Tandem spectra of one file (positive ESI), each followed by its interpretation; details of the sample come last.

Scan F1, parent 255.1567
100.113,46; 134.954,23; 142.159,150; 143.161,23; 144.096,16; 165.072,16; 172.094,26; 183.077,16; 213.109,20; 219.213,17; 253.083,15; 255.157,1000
Losses from the precursor: C3H6 to 213.109. RT 175 s.

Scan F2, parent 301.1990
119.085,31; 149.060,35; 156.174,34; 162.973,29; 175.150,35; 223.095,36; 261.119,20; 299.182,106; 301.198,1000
Fragments with one fitting formula: 156.174 C10H22N+, 119.085 C9H11+. RT 181 s.

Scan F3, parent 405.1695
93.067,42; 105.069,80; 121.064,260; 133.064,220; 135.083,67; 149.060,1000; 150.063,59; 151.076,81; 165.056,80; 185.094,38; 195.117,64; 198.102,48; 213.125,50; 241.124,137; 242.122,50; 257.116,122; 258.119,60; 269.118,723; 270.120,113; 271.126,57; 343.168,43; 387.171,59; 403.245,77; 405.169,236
Fragments with one fitting formula: 151.076 C9H11O2+, 105.069 C8H9+. RT 301 s.

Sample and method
Sample origin: Cyanobacteria
Mass spectrometer: maXis
Dataset: Cyanobacteria Plate 32 33 34
